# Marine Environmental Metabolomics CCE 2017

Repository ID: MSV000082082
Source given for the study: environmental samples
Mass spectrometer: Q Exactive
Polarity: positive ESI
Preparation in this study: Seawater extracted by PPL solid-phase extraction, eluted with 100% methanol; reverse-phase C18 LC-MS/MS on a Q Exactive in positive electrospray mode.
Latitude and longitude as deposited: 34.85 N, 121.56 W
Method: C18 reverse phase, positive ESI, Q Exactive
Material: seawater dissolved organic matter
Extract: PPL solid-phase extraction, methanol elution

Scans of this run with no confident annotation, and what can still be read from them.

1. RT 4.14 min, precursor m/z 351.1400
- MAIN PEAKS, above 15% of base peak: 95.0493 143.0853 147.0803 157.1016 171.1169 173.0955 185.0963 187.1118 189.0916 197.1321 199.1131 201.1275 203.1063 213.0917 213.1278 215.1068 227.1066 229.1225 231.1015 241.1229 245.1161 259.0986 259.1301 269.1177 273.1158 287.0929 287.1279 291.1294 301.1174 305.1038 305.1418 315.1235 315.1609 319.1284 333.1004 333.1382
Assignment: By mass alone: 171.1169 C13H15+, 157.1016 C12H13+, 143.0853 C11H11+, 95.0493 C6H7O+. Formula: undetermined. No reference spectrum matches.

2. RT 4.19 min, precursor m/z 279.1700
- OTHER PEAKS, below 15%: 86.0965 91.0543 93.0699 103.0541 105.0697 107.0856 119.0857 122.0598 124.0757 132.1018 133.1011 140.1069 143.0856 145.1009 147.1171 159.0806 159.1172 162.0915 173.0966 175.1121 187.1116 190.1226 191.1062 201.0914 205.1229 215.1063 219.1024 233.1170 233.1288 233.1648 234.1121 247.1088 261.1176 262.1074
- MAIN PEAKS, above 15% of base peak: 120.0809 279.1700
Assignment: Tentatively H-Phe-Leu-OH, CC(C)CC(NC(=O)C(N)Cc1ccccc1)C(=O)O or a related isomer (C15H22N2O3, [M+H]+). Class: Carboxylic acids and derivatives. Estimated probability 0.52.
Peak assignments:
m/z 86.0965 C5H12N+ (loss of C10H11NO3)
m/z 120.0809 C8H10N+ (loss of C7H13NO3)
m/z 190.1226 C12H16NO+ (loss of C3H7NO2)
m/z 279.1700 C15H23N2O3+ (precursor)

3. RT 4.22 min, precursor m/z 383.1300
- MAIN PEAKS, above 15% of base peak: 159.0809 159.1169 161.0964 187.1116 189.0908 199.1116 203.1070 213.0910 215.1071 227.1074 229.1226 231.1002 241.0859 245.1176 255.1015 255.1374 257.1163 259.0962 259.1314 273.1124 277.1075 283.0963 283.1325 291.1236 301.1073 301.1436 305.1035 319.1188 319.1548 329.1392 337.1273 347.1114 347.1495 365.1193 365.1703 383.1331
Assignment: Reads as calcium adduct ion (CaC18H28O4Cl+). Estimated probability 0.62.

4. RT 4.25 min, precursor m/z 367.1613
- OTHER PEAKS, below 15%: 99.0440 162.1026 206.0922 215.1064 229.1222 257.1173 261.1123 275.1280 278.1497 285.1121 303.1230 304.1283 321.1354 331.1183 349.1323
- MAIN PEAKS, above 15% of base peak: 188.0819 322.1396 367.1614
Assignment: Best ion formula, uncertain: C16H23N4O6+. Estimated probability 0.76.
Peak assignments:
m/z 162.1026 C9H12N3+
m/z 188.0819 C10H10N3O+ (loss of C6H13NO5)
m/z 278.1497 C14H20N3O3+ (loss of C2H3NO3)
m/z 322.1396 C15H20N3O5+ (loss of CH3NO)
m/z 367.1614 C16H23N4O6+ (precursor)

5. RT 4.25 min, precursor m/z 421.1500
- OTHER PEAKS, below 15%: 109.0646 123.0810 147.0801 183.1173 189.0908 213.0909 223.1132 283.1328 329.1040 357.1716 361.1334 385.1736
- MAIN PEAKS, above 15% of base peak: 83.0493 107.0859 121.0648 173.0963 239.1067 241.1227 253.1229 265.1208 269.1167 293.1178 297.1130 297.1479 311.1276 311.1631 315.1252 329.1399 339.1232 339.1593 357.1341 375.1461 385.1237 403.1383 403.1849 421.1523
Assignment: Losses from the precursor: HCl to 385.1736, CH2O2 to 375.1461, CH2O2 + H2O to 357.1341. By mass alone: 123.0810 C8H11O+, 121.0648 C8H9O+, 109.0646 C7H9O+, 107.0859 C8H11+, 83.0493 C5H7O+. Formula: undetermined. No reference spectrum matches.

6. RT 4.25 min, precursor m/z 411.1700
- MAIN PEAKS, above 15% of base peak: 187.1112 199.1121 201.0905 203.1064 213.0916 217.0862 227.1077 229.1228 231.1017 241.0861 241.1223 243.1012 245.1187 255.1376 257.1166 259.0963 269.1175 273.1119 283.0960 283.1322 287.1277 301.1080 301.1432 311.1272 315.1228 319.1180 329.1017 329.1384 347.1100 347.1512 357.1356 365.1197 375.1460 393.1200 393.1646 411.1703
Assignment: Likely metal adduct ion. This scan alone may not settle the call. Estimated probability 0.69.

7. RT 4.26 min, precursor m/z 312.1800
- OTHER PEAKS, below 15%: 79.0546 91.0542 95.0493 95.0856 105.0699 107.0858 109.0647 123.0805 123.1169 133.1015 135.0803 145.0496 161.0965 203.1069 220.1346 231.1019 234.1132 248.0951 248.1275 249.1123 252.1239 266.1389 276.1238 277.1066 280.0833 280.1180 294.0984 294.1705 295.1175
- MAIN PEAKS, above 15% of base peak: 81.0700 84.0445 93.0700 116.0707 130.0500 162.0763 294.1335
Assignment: Best ion formula, uncertain: C16H26NO5+. This scan alone may not settle the call. Estimated probability 0.74.
Ranked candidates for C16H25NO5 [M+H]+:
COC(=O)C1ON2OC(OC)C34CCCCC3C2(C)C1CC4 (7%)
COC(=O)CC1C(C(C)=CCC=C(C)CO)CNC1C(=O)O (in silico) (3%)
other (90%)
Peak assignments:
m/z 81.0700 C6H9+
m/z 84.0445 C4H6NO+
m/z 91.0542 C7H7+
m/z 93.0700 C7H9+
m/z 95.0493 C6H7O+
m/z 95.0856 C7H11+
m/z 105.0699 C8H9+
m/z 107.0858 C8H11+
m/z 116.0707 C5H10NO2+ (loss of C11H16O3)
m/z 123.1169 C9H15+ (loss of C7H11NO5)
m/z 130.0500 C5H8NO3+ (loss of C11H18O2)
m/z 133.1015 C10H13+ (loss of C6H13NO5)
m/z 135.0803 C9H11O+ (loss of C7H15NO4)
m/z 145.0496 C6H9O4+ (loss of C10H17NO)
m/z 162.0763 C6H12NO4+ (loss of C10H14O)
m/z 203.1069 C13H15O2+ (loss of C3H11NO3)
m/z 231.1019 C14H15O3+ (loss of C2H11NO2)
m/z 234.1132 C13H16NO3+ (loss of C3H10O2)
m/z 248.1275 C14H18NO3+ (loss of C2H8O2)
m/z 249.1123 C14H17O4+ (loss of C2H9NO)
m/z 266.1389 C14H20NO4+ (loss of C2H6O)
m/z 294.1705 C16H24NO4+ (loss of H2O)

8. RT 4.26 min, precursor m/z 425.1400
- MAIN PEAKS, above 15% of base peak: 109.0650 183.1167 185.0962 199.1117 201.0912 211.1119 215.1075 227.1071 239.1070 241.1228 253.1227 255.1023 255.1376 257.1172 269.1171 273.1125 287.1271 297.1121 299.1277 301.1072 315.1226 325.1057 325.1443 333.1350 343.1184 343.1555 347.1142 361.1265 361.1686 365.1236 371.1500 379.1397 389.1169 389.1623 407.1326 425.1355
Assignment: Reads as calcium adduct ion (CaC15H31NO8S+). This scan alone may not settle the call. Estimated probability 0.68.
